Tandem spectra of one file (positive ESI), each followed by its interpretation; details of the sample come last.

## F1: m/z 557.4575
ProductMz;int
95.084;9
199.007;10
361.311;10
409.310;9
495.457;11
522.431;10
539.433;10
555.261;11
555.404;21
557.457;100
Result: Best ion formula, uncertain: C36H61O4+. A better scan would help confirm this. It comes off at 349 s.

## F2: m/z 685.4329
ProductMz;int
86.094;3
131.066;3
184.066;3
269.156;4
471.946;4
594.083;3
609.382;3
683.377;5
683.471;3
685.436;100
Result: Best ion formula, uncertain: C42H63NaO4P+. Another ion of the same compound would help confirm this. It comes off at 367 s.

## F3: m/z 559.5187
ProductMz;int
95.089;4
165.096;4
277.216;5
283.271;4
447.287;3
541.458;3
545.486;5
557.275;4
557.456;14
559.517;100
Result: Best ion formula, uncertain: C34H68N2NaO2+. Another ion of the same compound would help confirm this. It comes off at 359 s.

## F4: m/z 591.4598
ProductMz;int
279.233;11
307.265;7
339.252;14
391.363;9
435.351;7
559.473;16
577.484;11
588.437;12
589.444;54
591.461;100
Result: Formula candidates: C36H63O6+ (score 0.48, explains 81%). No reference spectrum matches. It comes off at 345 s.

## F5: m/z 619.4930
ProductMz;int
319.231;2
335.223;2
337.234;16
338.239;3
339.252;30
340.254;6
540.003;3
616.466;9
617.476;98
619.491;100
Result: Best ion formula, uncertain: C36H68NaO6+. Another ion of the same compound would help confirm this. It comes off at 354 s.

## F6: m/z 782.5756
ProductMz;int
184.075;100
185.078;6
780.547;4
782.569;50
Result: Likely formula C44H80NO8P ([M+H]+, ion C44H81NO8P+). Likely class: Glycerophospholipids. Estimated probability 0.82. It comes off at 353 s.

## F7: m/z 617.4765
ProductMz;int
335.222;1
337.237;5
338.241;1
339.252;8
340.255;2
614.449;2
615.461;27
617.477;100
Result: Likely formula C36H66O6 ([M+Na]+, ion C36H66NaO6+). It comes off at 345 s.

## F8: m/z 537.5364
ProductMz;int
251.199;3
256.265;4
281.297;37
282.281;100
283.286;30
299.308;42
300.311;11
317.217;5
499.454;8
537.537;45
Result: [M+H]+ of C34H68N2O2; a weak lead is N-[2-(hexadecanoylamino)ethyl]hexadecanamide, CCCCCCCCCCCCCCCC(=O)NCCNC(=O)CCCCCCCCCCCCCCC or something close to it. Likely class: Fatty Acyls. Estimated probability 0.65. It comes off at 361 s.
Annotated peaks: m/z 256.265 C16H34NO+; m/z 281.297 C18H37N2+; m/z 282.281 C18H36NO+; m/z 299.308 C18H39N2O+; m/z 537.537 C34H69N2O2+ (precursor)
Candidates for C34H68N2O2 [M+H]+, with the chance of each: N-[2-(hexadecanoylamino)ethyl]hexadecanamide, CCCCCCCCCCCCCCCC(=O)NCCNC(=O)CCCCCCCCCCCCCCC, p=0.65; other, p=0.35

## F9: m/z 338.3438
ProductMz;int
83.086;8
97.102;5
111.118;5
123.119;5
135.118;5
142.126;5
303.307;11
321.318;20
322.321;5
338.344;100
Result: Tentatively the lipid FA 22:1 amide (C22H43NO, [M+H]+). Estimated probability 0.50. It comes off at 357 s.
Annotated peaks: m/z 83.086 C6H11+; m/z 97.102 C7H13+; m/z 111.118 C8H15+; m/z 135.118 C10H15+; m/z 303.307 C22H39+ (loss of H2O + NH3); m/z 321.318 C22H41O+ (loss of NH3); m/z 338.344 C22H44NO+ (precursor)

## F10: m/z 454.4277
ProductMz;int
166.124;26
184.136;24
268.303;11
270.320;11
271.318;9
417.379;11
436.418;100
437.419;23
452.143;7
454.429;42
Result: Ion formula C28H56NO3+; adduct and structure open. A better scan would help confirm this. Estimated probability 0.90. It comes off at 352 s.
Annotated peaks: m/z 166.124 C10H16NO+; m/z 268.303 C18H38N+ (loss of C10H18O3); m/z 436.418 C28H54NO2+ (loss of H2O); m/z 454.429 C28H56NO3+ (precursor)

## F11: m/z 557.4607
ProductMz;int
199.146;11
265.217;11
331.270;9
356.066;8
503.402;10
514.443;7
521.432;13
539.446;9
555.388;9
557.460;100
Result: Best ion formula, uncertain: C36H61O4+. A better scan would help confirm this. It comes off at 350 s.

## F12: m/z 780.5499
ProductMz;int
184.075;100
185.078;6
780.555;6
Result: Probably PC 36:5, C44H78NO8P, as [M+H]+. A better scan would help confirm this. Estimated probability 0.79. It comes off at 358 s.

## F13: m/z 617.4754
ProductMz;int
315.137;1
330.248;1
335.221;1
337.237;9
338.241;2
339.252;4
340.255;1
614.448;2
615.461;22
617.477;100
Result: Likely formula C36H66O6 ([M+Na]+, ion C36H66NaO6+). It comes off at 346 s.

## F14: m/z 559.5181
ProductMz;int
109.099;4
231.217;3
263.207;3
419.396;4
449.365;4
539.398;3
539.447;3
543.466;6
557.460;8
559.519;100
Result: Ion formula C34H68N2NaO2+; adduct and structure open. Another ion of the same compound would help confirm this. It comes off at 359 s.

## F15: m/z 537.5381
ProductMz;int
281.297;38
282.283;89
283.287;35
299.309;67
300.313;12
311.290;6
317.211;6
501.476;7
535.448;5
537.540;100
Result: Ion formula C34H69N2O2+; adduct and structure open. Likely class: Fatty Acyls. A better scan would help confirm this. Estimated probability 0.98. It comes off at 360 s.
Annotated peaks: m/z 281.297 C18H37N2+; m/z 299.309 C18H39N2O+; m/z 537.540 C34H69N2O2+ (precursor)

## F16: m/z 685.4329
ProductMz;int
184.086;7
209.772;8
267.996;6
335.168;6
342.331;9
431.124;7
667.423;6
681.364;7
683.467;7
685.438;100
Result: Best ion formula, uncertain: C42H63NaO4P+. Another ion of the same compound would help confirm this. It comes off at 366 s.

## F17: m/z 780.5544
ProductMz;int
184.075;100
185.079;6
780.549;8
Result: Probably PC 36:5, C44H78NO8P, as [M+H]+. A better scan would help confirm this. Estimated probability 0.85. It comes off at 361 s.

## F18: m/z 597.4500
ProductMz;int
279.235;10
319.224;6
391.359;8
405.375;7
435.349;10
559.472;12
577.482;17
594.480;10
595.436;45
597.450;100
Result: No confident formula. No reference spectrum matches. It comes off at 348 s.

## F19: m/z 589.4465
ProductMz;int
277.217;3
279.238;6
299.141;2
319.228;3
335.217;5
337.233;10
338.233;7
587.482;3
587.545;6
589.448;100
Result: Best ion formula, uncertain: C34H62NaO6+. Another ion of the same compound would help confirm this. It comes off at 360 s.

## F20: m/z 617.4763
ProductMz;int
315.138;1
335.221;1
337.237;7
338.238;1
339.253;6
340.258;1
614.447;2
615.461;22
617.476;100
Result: Likely formula C36H66O6 ([M+Na]+, ion C36H66NaO6+). It comes off at 345 s.

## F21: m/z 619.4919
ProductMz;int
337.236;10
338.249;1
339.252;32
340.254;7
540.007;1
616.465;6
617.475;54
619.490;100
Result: Best ion formula, uncertain: C36H68NaO6+. Another ion of the same compound would help confirm this. It comes off at 355 s.

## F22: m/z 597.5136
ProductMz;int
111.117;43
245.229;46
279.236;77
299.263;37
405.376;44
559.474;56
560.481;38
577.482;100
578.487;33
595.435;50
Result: Best ion formula, uncertain: C36H69O6+. A better scan would help confirm this. It comes off at 353 s.

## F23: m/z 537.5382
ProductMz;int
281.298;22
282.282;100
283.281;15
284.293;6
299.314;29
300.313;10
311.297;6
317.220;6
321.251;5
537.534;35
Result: [M+H]+ of C34H68N2O2; a weak lead is N-[2-(hexadecanoylamino)ethyl]hexadecanamide, CCCCCCCCCCCCCCCC(=O)NCCNC(=O)CCCCCCCCCCCCCCC or something close to it. Likely class: Fatty Acyls. A better scan would help confirm this. Estimated probability 0.63. It comes off at 359 s.
Annotated peaks: m/z 281.298 C18H37N2+; m/z 282.282 C18H36NO+; m/z 284.293 C18H38NO+; m/z 311.297 C20H39O2+; m/z 537.534 C34H69N2O2+ (precursor)
Candidates for C34H68N2O2 [M+H]+, with the chance of each: N-[2-(hexadecanoylamino)ethyl]hexadecanamide, CCCCCCCCCCCCCCCC(=O)NCCNC(=O)CCCCCCCCCCCCCCC, p=0.63; other, p=0.37

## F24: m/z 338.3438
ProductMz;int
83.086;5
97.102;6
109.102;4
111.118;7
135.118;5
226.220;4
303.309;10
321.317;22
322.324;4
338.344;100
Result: Tentatively the lipid FA 22:1 amide (C22H43NO, [M+H]+). Estimated probability 0.70. It comes off at 355 s.
Annotated peaks: m/z 83.086 C6H11+; m/z 97.102 C7H13+; m/z 109.102 C8H13+; m/z 111.118 C8H15+; m/z 135.118 C10H15+; m/z 321.317 C22H41O+ (loss of NH3); m/z 338.344 C22H44NO+ (precursor)

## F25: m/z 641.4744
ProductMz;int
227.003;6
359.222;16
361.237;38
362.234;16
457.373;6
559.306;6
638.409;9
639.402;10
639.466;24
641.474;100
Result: Best ion formula, uncertain: C40H65O6+. A better scan would help confirm this. It comes off at 359 s.

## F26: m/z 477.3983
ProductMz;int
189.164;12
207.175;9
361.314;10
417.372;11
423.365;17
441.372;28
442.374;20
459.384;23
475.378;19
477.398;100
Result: Best ion formula, uncertain: C30H53O4+. Estimated probability 0.69. It comes off at 352 s.
Annotated peaks: m/z 189.164 C14H21+; m/z 207.175 C14H23O+; m/z 361.314 C24H41O2+ (loss of C6H12O2); m/z 417.372 C28H49O2+ (loss of C2H4O2); m/z 423.365 C30H47O+ (loss of 3 H2O); m/z 441.372 C30H49O2+ (loss of 2 H2O); m/z 459.384 C30H51O3+ (loss of H2O); m/z 477.398 C30H53O4+ (precursor)
Candidates for C30H52O4 [M+H]+, with the chance of each: Protopanaxatriol, CC(C)=CCCC(C)(O)C1CCC2(C)C1C(O)CC1C3(C)CCC(O)C(C)(C)C3C(O)CC12C, p=0.21; other, p=0.79

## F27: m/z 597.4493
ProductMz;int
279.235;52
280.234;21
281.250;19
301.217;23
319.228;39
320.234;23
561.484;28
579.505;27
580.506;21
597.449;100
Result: No confident formula. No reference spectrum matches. It comes off at 361 s.

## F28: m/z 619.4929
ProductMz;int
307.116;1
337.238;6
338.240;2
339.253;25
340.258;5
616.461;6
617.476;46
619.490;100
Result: Best ion formula, uncertain: C36H68NaO6+. Another ion of the same compound would help confirm this. It comes off at 356 s.

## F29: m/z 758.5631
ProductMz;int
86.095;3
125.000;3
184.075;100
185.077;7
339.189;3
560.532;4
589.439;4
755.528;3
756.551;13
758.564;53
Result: Likely formula C42H80NO8P ([M+H]+, ion C42H81NO8P+). Likely class: Glycerophospholipids. Estimated probability 0.75. It comes off at 365 s.

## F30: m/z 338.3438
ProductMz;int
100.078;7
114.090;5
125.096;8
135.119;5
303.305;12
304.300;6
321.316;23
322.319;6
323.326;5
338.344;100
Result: Likely formula C22H43NO ([M+H]+, ion C22H44NO+). It comes off at 354 s.

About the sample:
Organism: Homo sapiens
Instrument: maXis
Preparation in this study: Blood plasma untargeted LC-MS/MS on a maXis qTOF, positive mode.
Clinical group: before antibiotics
Time: 005 min after dosing
Treatment: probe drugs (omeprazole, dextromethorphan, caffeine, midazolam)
Method: LC-MS/MS positive mode maXis
Material: blood plasma
Data set: INN - Drug Metabolism Blood
Tags: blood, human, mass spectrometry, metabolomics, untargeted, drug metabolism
